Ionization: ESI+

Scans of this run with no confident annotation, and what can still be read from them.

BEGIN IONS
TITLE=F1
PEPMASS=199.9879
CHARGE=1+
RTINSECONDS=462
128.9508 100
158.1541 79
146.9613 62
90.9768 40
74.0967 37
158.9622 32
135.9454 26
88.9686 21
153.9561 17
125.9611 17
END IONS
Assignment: Likely inorganic or metal-containing ion.

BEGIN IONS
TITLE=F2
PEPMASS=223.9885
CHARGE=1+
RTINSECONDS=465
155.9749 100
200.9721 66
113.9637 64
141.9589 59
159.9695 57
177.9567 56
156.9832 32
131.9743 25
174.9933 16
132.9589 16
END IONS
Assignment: Likely inorganic or metal-containing ion.

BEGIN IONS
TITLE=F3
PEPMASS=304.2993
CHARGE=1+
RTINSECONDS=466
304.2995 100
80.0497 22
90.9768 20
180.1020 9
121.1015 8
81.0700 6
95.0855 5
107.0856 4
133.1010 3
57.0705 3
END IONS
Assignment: [M]+ of C21H38N; probably Cetylpyridinium, CCCCCCCCCCCCCCCC[n+]1ccccc1 or a near isomer. Class: Pyridines and derivatives. A better scan would help confirm this.
Structure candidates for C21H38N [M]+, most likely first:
  Cetylpyridinium, CCCCCCCCCCCCCCCC[n+]1ccccc1 (0.84)
  none of these (0.16)
Annotated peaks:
  304.2995 precursor
  133.1010 C10H13+
  121.1015 C9H13+
  107.0856 C8H11+
  95.0855 C7H11+
  81.0700 C6H9+
  80.0497 C5H6N+
  57.0705 C4H9+

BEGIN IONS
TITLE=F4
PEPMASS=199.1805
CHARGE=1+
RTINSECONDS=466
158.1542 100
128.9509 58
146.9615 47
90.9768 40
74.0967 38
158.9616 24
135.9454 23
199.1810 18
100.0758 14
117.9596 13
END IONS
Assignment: Ion formula probably C11H23N2O+. Some main peaks are unassigned, so the spectrum may be mixed.

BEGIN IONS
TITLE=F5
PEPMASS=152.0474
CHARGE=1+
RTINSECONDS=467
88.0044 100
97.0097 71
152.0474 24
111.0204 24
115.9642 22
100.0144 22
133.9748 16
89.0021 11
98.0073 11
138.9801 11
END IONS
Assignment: Ion formula probably C6H11KNO+. This ion alone may not settle the call. Some main peaks are unassigned, so the spectrum may be mixed.

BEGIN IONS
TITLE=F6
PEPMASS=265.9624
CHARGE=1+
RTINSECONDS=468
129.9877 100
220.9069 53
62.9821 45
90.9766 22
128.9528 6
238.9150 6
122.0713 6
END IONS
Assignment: Likely inorganic or metal-containing ion.

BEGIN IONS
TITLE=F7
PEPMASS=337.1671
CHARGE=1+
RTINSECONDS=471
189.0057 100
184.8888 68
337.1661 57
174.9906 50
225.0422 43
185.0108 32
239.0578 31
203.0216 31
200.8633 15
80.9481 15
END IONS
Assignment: Likely metal adduct ion.

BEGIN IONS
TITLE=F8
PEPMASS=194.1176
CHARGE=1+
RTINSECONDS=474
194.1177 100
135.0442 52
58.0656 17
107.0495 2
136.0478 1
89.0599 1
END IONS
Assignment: [M]+ of C11H16NO2; best candidate, uncertain: (4-carboxyphenyl)methyl-trimethylazanium, C[N+](C)(C)Cc1ccc(C(=O)O)cc1.
Structure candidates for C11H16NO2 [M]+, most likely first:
  (4-carboxyphenyl)methyl-trimethylazanium, C[N+](C)(C)Cc1ccc(C(=O)O)cc1 (0.58)
  (3-carboxyphenyl)methyl-trimethylazanium, C[N+](C)(C)Cc1cccc(C(=O)O)c1 (0.06)
  none of these (0.36)
Annotated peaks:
  194.1177 precursor
  135.0442 C8H7O2+
  107.0495 C7H7O+
  58.0656 C3H8N+

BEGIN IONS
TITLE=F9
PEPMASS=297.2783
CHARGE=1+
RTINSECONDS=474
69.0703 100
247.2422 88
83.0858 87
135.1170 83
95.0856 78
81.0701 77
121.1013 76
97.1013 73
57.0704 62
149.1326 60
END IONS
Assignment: Tentatively the lipid FA 18:1 methyl ester (C19H36O2, [M+H]+).
Annotated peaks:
  247.2422 C18H31+
  149.1326 C11H17+
  135.1170 C10H15+
  121.1013 C9H13+
  97.1013 C7H13+
  95.0856 C7H11+
  83.0858 C6H11+
  81.0701 C6H9+
  69.0703 C5H9+
  57.0704 C4H9+

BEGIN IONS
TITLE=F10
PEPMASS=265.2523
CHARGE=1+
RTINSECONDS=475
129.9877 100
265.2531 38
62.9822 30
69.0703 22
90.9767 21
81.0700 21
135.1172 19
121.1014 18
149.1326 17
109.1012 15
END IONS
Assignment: Ion formula probably C18H33O+. Some main peaks are unassigned, so the spectrum may be mixed.

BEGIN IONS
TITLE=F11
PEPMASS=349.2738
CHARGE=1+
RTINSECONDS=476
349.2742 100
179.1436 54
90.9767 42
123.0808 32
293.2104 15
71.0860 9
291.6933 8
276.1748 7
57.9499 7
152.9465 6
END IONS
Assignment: Ion C22H37O3+, likely [M+H]+ of C22H36O3; structure open.
Structure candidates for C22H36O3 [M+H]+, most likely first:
  12,15-Epoxy-13,14-dimethyleicosa-10,12,14-trienoic acid, CCCCCc1oc(C=CCCCCCCCCC(=O)O)c(C)c1C (0.23)
  none of these (0.77)
Annotated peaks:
  349.2742 precursor
  293.2104 C18H29O3+
  179.1436 C12H19O+
  123.0808 C8H11O+
  71.0860 C5H11+

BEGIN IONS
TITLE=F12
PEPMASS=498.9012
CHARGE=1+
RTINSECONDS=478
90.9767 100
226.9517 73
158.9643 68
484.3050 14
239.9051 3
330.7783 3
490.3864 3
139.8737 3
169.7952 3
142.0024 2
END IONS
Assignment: Probably not a sample metabolite as such: salt cluster ion, C7H3O10F6Na6+.

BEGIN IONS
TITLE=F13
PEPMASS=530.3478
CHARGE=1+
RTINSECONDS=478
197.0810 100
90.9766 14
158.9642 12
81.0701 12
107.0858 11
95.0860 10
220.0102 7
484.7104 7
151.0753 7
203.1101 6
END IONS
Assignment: Ion formula probably C31H48NO6+. A better scan would help confirm this.
Annotated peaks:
  197.0810 C10H13O4+
  151.0753 C9H11O2+
  107.0858 C8H11+
  95.0860 C7H11+
  81.0701 C6H9+

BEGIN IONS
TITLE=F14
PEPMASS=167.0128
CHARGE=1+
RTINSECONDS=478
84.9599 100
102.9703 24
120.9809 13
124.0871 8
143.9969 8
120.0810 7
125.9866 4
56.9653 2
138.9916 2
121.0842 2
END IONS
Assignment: Likely inorganic or metal-containing ion.

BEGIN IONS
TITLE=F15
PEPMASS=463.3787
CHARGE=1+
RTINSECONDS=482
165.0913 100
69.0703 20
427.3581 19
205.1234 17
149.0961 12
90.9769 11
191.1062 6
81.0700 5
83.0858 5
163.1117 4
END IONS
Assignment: [M+H]+ of C29H50O4; a weak lead is Cc1c(C)c2c(c(C)c1O)CCC(C)(CCCC(C)CCCC(C)(O)CCCC(C)(C)O)O2 or something close to it. Class: Prenol lipids.
Structure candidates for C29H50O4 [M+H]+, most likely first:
  Cc1c(C)c2c(c(C)c1O)CCC(C)(CCCC(C)CCCC(C)(O)CCCC(C)(C)O)O2 (0.39)
  Cc1c(C)c2c(c(C)c1O)CCC(C)(CCCC(C)CC(O)CC(C)CCCC(C)(C)O)O2 (0.06)
  none of these (0.55)
Annotated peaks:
  427.3581 C29H47O2+
  205.1234 C13H17O2+
  191.1062 C12H15O2+
  165.0913 C10H13O2+
  163.1117 C11H15O+
  149.0961 C10H13O+
  83.0858 C6H11+
  81.0700 C6H9+
  69.0703 C5H9+
